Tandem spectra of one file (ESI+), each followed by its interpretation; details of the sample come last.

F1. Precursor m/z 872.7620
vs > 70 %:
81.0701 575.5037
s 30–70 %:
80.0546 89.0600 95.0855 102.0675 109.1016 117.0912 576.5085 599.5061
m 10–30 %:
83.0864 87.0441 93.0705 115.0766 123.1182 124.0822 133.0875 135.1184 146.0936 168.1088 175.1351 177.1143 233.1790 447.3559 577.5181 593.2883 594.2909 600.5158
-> Ion formula probably C55H100NO6+. RT = 6.4 min

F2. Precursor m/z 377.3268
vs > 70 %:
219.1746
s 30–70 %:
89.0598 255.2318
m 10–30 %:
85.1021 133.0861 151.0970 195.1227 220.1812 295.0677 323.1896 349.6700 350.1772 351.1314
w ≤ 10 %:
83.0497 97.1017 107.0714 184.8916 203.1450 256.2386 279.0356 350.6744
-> Composition C21H45O5+; not identified further. This scan alone may not settle the call. Some main peaks are unassigned, so the spectrum may be mixed. RT = 5.6 min

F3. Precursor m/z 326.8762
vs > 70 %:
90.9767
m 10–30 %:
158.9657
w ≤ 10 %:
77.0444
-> Likely inorganic or metal-containing ion. This scan alone may not settle the call. RT = 6.8 min

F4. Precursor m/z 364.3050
vs > 70 %:
89.0598 151.0967 [C6H15O4+]
m 10–30 %:
85.1021 [C6H13+] 129.9892 133.0878
w ≤ 10 %:
95.0866 [C7H11+] 97.1023 107.0713 [C4H11O3+] 109.1023 152.1019 179.0932 319.2878
-> C19H42NO5+; most likely C19H38O5 as [M+NH4]+. No structure assigned. This scan alone may not settle the call. RT = 5.7 min.
Chance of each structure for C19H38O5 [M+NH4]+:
- 22% 2-[2-(2-dodecoxyethoxy)ethoxy]ethyl formate, CCCCCCCCCCCCOCCOCCOCCOC=O
- 78% something else

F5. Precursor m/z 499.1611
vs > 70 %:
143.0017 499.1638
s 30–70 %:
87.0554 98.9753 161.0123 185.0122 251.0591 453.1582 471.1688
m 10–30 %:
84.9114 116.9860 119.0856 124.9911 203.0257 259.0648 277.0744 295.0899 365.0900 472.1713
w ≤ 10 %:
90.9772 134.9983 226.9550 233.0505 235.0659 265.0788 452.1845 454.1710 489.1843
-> No confident formula. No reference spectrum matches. RT = 4.8 min

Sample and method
Sample origin: Zea mays
Instrument: Q-Exactive
Study design: Corn tissue was incubated with Bacillus subtilis and compared with untreated control corn. Plant tissues were dissected and extracted with methanol for untargeted LC-MS/MS profiling, with samples arranged in multi-well plates.
Preparation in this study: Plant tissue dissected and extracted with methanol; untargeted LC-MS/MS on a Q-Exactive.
Extract: methanol
Material: corn plant tissue
Treatment: untreated control
Project: Corn-Bacillus Interaction V
